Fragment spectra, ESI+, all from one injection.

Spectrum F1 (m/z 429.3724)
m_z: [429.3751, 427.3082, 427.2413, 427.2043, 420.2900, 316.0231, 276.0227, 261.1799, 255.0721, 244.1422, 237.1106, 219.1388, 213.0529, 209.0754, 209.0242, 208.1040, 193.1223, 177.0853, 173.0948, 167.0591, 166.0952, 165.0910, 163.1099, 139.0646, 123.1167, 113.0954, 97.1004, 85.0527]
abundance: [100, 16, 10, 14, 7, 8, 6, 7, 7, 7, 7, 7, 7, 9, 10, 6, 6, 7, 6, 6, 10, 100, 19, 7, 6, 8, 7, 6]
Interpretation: By mass alone: 123.1167 C9H15+, 113.0954 C7H13O+, 97.1004 C7H13+. Eluted at 14.1 min.

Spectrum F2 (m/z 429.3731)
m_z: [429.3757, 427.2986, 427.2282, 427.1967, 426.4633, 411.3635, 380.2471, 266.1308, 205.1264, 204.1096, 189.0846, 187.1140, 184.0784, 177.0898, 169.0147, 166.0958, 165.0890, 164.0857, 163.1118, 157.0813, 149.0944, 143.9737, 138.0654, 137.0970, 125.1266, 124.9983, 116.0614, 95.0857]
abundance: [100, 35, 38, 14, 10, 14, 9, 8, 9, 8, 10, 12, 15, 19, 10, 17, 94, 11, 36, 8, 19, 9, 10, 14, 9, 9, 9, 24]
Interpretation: By mass alone: 138.0654 C6H8N3O+. Eluted at 14.1 min.

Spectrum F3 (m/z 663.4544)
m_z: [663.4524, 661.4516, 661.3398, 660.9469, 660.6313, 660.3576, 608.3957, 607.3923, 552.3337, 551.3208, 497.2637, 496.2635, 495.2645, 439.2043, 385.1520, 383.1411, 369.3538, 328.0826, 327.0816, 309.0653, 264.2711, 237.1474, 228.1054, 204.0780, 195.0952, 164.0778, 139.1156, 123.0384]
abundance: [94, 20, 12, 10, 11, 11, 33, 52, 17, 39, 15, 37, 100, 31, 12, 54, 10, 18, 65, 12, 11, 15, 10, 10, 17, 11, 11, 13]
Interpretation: Composition C42H64O4P+; not identified further. Eluted at 14.0 min.

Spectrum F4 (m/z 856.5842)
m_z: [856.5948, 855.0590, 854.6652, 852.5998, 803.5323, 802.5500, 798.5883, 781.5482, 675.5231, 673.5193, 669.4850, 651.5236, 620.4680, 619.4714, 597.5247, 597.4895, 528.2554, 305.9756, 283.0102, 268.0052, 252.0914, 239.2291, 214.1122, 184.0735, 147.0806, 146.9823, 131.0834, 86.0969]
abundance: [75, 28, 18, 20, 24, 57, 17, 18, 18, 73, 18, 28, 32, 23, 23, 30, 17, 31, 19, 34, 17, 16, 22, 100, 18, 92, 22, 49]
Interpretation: Tentatively the lipid PC 42:8;O (C50H84NO9P, [M+H-H2O]+). Eluted at 14.1 min.
Fragment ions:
  803.5323 = C50H76O6P+
  802.5500 = C50H77NO5P+
  798.5883 = C49H83O6P+•
  781.5482 = C48H78O6P+
  673.5193 = C48H67NO+•
  619.4714 = C41H63O4+
  597.5247 = C43H67N+•
  597.4895 = C42H63NO+•
  147.0806 = C10H11O+
  86.0969 = C5H12N+

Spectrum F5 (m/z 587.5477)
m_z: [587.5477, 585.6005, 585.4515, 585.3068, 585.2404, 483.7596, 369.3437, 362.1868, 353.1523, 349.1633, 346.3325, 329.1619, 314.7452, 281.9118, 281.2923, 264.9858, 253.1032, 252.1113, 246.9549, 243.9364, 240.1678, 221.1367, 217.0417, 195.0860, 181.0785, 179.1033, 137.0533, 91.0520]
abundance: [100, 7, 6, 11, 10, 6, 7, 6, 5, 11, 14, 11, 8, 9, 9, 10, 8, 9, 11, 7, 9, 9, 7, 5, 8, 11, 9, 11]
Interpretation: Best ion formula, uncertain: C36H72N2NaO2+. Another ion of the same compound would help confirm this. Eluted at 14.2 min.

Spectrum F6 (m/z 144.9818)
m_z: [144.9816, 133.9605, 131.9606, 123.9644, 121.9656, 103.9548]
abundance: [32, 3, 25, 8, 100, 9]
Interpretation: Reads as inorganic or metal-containing ion. Eluted at 14.2 min.

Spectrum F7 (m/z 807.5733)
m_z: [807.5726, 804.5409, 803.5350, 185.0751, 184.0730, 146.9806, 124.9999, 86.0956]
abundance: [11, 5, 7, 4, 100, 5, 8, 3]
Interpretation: Likely the lipid PC 38:6 (C46H80NO8P, [M+H]+). The selected precursor is its M+1 isotope peak. Eluted at 13.9 min.

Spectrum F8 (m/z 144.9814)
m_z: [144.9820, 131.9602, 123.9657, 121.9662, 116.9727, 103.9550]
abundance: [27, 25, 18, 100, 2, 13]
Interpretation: Reads as inorganic or metal-containing ion. Eluted at 14.1 min.

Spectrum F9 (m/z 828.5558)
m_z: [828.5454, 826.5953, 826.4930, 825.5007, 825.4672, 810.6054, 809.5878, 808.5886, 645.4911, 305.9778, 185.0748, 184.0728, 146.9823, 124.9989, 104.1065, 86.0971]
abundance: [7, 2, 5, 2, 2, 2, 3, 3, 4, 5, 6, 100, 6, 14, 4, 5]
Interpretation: Likely the lipid PC 40:9 (C48H78NO8P, [M+H]+). Eluted at 14.1 min.
Fragment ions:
  828.5454 = C48H79NO8P+ precursor
  124.9989 = C2H6O4P+

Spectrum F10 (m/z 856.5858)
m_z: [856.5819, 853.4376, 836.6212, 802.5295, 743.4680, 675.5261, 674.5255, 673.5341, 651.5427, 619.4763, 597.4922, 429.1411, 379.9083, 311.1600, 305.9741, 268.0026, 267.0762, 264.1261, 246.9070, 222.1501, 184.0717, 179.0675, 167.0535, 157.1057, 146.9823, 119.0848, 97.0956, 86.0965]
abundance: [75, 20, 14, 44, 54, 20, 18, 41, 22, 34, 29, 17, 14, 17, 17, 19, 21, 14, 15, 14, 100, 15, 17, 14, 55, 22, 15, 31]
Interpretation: Best ion formula, uncertain: C50H83NO8P+. A better scan would help confirm this. Eluted at 14.2 min.

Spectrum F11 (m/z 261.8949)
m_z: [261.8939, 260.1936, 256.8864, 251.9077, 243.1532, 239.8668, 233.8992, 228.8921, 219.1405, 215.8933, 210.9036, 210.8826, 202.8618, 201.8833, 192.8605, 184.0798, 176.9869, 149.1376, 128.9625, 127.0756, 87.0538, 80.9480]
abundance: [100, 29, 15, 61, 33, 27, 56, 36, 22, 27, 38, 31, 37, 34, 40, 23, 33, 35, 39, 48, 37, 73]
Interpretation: Reads as inorganic or metal-containing ion. Eluted at 14.1 min.

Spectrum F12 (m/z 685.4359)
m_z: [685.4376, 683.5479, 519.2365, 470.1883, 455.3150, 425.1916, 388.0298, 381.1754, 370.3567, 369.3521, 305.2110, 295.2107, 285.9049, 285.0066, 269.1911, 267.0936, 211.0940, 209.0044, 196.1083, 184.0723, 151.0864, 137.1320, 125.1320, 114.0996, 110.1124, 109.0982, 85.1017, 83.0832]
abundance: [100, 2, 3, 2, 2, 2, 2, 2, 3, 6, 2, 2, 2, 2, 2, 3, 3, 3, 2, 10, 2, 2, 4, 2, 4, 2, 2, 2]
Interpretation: By mass alone: 151.0864 C8H11N2O+, 137.1320 C10H17+, 125.1320 C9H17+. Eluted at 14.0 min.

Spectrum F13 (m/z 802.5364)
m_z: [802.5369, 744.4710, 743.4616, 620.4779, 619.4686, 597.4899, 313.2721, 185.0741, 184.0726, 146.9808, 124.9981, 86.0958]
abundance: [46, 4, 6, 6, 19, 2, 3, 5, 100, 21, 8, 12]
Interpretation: Best ion formula, uncertain: C44H78NNaO8P+. Likely class: Glycerophospholipids. Eluted at 14.1 min.
Fragment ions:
  802.5369 = C44H78NNaO8P+ precursor
  743.4616 = C41H69NaO8P+
  146.9808 = C2H5NaO4P+
  86.0958 = C5H12N+

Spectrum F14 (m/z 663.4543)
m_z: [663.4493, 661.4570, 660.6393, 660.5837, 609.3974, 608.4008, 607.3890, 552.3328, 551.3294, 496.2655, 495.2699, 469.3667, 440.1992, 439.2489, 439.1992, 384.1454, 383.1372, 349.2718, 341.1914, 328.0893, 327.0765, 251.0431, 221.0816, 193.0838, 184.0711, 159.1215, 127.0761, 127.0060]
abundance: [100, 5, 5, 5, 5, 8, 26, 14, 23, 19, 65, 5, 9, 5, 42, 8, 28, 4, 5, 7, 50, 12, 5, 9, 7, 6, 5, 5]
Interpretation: Composition C42H64O4P+; not identified further. A better scan would help confirm this. Eluted at 14.0 min.

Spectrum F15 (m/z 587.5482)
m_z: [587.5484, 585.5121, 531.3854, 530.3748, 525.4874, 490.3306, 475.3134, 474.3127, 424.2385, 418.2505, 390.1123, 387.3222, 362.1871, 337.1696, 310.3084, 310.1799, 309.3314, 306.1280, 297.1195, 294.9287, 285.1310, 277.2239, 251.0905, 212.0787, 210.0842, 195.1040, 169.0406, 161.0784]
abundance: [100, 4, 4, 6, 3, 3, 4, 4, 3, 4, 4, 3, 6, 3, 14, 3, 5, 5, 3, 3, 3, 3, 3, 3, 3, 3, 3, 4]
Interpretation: Best ion formula, uncertain: C36H72N2NaO2+. Another ion of the same compound would help confirm this. Eluted at 13.9 min.

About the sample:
Organism or sample type: Homo sapiens
MS platform: maXis 4G
Preparation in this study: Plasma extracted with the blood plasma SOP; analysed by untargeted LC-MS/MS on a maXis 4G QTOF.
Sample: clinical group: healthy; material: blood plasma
Project: Nobel twin study blood plasma
Tags: blood, serum, twins, NAFLD, Cirrhosis
